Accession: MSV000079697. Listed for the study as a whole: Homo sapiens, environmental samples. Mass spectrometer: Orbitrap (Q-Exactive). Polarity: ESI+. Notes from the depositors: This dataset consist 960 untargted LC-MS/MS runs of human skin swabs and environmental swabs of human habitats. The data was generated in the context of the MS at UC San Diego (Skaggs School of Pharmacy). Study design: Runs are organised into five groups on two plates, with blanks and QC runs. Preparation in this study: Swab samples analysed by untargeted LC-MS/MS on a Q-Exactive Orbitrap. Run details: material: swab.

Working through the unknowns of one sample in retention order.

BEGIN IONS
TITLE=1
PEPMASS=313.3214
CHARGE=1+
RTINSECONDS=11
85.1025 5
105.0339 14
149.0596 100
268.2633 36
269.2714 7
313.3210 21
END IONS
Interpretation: Neutral losses: C2H7N to 268.2633. Tentative composition C19H41N2O+. Some main peaks are unassigned, so the spectrum may be mixed.

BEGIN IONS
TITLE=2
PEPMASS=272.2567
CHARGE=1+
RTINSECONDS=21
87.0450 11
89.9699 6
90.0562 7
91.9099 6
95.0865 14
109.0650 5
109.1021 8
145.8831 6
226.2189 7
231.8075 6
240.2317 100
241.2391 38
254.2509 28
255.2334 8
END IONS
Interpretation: Neutral losses: CH4O to 240.2317. No formula scored well. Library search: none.

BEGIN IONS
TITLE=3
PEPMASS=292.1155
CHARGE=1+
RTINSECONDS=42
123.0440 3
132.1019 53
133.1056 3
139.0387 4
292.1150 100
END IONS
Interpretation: Main product ions: 139.0387 C7H7O3+, 132.1019 C6H14NO2+, 123.0440 C7H7O2+. Tentative composition C13H19NNaO5+. Confidence 0.51.

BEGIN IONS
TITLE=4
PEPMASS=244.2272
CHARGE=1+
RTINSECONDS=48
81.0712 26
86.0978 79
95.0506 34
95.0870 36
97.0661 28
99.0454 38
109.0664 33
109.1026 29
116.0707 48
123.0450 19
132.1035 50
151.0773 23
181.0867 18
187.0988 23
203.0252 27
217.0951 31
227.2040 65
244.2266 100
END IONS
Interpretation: Tentative composition C14H30NO2+.

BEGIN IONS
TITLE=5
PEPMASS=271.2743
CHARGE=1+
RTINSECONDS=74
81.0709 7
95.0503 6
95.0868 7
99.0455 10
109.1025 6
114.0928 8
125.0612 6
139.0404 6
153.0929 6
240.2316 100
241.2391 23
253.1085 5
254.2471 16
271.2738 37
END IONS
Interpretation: Neutral losses: NH3 to 254.2471, CH5N to 240.2316. Assigned ions: 254.2471 C16H32NO+, 240.2316 C15H30NO+. Likely formula C16H34N2O ([M+H]+, ion C16H35N2O+). Confidence 0.87.

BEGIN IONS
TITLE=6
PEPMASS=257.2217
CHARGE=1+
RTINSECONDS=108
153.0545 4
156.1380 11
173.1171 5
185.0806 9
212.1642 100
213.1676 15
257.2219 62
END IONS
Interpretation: Neutral losses: C2H7N to 212.1642. Small ions: 156.1380 C9H18NO+. Ranked ion formulas (unconfirmed): C14H29N2O2+ 0.26. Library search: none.

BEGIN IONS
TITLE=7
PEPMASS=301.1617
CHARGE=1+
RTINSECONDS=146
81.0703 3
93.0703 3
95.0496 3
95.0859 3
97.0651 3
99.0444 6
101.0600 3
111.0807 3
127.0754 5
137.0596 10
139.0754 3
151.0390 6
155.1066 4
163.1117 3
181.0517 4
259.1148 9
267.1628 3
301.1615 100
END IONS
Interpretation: Neutral losses: C3H6 to 259.1148. Tentative composition C13H26NaO6+. Another ion of the same compound would help confirm this. Confidence 0.84.

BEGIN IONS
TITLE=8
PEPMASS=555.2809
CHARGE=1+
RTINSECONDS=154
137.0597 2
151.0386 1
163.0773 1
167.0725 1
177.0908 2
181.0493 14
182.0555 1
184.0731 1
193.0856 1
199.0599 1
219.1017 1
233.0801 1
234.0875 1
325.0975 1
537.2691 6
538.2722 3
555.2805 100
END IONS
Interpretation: Small ions: 151.0386 C8H7O3+, 137.0597 C8H9O2+. No formula scored well. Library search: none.

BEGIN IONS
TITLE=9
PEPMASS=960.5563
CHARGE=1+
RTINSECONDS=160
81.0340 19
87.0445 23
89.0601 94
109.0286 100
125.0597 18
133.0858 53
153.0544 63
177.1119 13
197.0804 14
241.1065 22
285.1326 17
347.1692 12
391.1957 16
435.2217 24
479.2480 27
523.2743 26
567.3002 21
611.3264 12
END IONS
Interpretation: Small ions: 153.0544 C8H9O3+, 109.0286 C6H5O2+, 89.0601 C4H9O2+. Often a marker: 89.0601 (polyethylene glycol unit); isomers are possible. No formula scored well. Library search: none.

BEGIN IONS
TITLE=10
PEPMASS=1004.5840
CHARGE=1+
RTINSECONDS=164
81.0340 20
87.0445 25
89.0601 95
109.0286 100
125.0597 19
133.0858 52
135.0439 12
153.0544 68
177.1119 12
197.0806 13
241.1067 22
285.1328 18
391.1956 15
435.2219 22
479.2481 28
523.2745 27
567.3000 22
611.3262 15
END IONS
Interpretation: Small ions: 153.0544 C8H9O3+, 109.0286 C6H5O2+, 89.0601 C4H9O2+. Often a marker: 89.0601 (polyethylene glycol unit); isomers are possible. No formula scored well. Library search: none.

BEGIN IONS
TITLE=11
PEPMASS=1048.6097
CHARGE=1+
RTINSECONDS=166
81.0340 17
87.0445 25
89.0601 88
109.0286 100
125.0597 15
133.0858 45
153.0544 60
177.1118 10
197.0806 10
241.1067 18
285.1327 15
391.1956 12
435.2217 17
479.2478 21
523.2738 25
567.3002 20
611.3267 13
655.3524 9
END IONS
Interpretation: Small ions: 153.0544 C8H9O3+, 109.0286 C6H5O2+, 89.0601 C4H9O2+. Often a marker: 89.0601 (polyethylene glycol unit); isomers are possible. No formula scored well. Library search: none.

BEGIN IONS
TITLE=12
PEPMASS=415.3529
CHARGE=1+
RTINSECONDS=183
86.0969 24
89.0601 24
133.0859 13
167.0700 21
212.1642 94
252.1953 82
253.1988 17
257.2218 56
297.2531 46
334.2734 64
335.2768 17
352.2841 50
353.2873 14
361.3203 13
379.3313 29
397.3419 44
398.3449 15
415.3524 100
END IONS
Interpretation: Neutral losses: H2O to 397.3419, 2 H2O to 379.3313. Assigned ions: 334.2734 C21H36NO2+, 257.2218 C14H29N2O2+, 212.1642 C12H22NO2+. Tentative composition C23H47N2O4+. Confidence 0.63.

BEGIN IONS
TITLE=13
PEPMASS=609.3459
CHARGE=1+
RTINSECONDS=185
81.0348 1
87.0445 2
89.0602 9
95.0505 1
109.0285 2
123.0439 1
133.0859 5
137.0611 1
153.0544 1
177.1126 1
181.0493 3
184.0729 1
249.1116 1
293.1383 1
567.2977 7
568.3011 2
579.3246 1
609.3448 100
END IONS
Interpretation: [M+Na]+ of C27H54O13; best candidate, uncertain: C=CCOCCOCCOCCOCCOCCOCCOCCOCCOCCOCCOCCOCCO. Class: Organooxygen compounds. Another ion of the same compound would help confirm this. Confidence 0.50.

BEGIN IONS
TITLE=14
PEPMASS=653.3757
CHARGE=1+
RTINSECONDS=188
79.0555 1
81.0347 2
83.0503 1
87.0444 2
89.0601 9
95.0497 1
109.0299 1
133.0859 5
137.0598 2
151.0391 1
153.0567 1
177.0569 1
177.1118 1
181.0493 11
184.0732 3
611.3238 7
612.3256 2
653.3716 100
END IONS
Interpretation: Small ions: 133.0859 C6H13O3+, 89.0601 C4H9O2+, 87.0444 C4H7O2+. Often a marker: 133.0859 (polyethylene glycol unit), 89.0601 (polyethylene glycol unit); isomers are possible. No formula scored well. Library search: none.

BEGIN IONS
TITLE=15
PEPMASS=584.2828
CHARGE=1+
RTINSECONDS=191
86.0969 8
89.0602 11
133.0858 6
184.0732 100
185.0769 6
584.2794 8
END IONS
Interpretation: Small ions: 133.0858 C6H13O3+, 89.0602 C4H9O2+, 86.0969 C5H12N+. No formula scored well. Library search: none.

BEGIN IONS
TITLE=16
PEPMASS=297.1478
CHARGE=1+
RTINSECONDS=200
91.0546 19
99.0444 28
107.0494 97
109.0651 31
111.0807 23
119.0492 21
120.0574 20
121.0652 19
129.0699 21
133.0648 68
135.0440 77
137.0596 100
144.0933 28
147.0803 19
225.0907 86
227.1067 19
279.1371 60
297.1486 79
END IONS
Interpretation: Neutral losses: H2O to 279.1371. Likely formula C19H20O3 ([M+H]+, ion C19H21O3+). A better scan would help confirm this. Confidence 0.77.
Ranked candidates for C19H20O3 [M+H]+: Platyphyllenone, O=C(C=CCCc1ccc(O)cc1)CCc1ccc(O)cc1: 0.17 | none of these: 0.83

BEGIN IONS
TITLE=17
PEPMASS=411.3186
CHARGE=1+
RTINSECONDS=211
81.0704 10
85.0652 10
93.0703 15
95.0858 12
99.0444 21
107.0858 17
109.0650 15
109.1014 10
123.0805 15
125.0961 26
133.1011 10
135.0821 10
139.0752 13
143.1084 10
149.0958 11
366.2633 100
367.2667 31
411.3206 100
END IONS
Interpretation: Small ions: 125.0961 C8H13O+, 107.0858 C8H11+, 99.0444 C5H7O2+. No formula scored well. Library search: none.

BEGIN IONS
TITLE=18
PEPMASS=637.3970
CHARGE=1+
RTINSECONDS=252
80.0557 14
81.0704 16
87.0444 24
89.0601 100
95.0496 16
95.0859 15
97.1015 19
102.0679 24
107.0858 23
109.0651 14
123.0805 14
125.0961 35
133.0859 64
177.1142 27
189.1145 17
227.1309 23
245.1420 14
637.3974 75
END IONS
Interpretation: Small ions: 133.0859 C6H13O3+, 125.0961 C8H13O+, 89.0601 C4H9O2+. Often a marker: 133.0859 (polyethylene glycol unit), 89.0601 (polyethylene glycol unit); isomers are possible. No formula scored well. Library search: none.

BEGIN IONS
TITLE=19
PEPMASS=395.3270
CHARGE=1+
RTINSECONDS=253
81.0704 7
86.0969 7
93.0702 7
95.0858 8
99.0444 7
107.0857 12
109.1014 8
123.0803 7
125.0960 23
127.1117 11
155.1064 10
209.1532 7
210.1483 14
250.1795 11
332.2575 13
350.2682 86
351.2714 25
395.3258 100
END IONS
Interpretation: Small ions: 127.1117 C8H15O+, 125.0960 C8H13O+, 107.0857 C8H11+. Ranked ion formulas (unconfirmed): C23H43N2O3+ 0.37. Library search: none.

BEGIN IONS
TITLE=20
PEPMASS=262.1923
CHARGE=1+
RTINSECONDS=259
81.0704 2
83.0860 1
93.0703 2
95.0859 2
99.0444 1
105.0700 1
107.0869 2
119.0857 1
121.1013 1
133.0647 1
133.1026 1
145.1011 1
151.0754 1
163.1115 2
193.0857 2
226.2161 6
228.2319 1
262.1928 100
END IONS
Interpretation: Neutral losses: HCl to 226.2161. Small ions: 163.1115 C11H15O+, 95.0859 C7H11+, 81.0704 C6H9+. No formula scored well. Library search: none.

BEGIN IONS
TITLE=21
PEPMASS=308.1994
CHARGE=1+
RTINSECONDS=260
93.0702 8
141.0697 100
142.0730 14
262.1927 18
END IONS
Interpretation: Assigned ions: 141.0697 C11H9+, 93.0702 C7H9+. Tentative composition C21H26NO+. Confidence 0.78.

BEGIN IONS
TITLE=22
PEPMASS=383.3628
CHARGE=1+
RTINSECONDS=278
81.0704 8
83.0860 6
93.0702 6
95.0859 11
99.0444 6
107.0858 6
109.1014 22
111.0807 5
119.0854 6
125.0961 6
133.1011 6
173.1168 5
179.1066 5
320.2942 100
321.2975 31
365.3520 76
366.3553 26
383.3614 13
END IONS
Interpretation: Neutral losses: H2O to 365.3520. Peaks explained: 365.3520 C23H45N2O+, 320.2942 C21H38NO+, 133.1011 C10H13+, 109.1014 C8H13+, 95.0859 C7H11+, 81.0704 C6H9+. Likely formula C23H46N2O2 ([M+H]+, ion C23H47N2O2+). Confidence 0.86.
Ranked candidates for C23H46N2O2 [M+H]+: N-[3-(dimethylamino)propyl]-12-hydroxyoctadec-9-enamide, CCCCCCC(O)CC=CCCCCCCCC(=O)NCCCN(C)C: 0.40 | none of these: 0.60

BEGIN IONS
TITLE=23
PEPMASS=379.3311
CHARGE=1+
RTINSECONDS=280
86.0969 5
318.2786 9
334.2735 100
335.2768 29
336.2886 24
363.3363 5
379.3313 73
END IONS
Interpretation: Neutral losses: C2H7N to 334.2735. Ranked ion formulas (unconfirmed): C23H43N2O2+ 0.45. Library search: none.

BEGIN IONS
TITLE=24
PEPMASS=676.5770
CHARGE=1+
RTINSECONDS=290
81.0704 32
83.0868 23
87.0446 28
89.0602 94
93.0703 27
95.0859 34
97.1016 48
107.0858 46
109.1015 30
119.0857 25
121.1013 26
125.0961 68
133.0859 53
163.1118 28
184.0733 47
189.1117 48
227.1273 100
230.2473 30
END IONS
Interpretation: Small ions: 133.0859 C6H13O3+, 125.0961 C8H13O+, 89.0602 C4H9O2+. Often a marker: 133.0859 (polyethylene glycol unit), 89.0602 (polyethylene glycol unit); isomers are possible. No formula scored well. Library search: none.

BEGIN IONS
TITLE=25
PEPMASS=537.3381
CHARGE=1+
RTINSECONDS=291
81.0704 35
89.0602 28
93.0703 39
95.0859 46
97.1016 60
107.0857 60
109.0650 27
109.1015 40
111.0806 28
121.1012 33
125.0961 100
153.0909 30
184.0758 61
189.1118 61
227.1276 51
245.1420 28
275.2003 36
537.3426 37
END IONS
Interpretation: Small ions: 125.0961 C8H13O+, 107.0857 C8H11+, 97.1016 C7H13+. Ranked ion formulas (unconfirmed): C25H49N2O10+ 0.26. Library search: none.
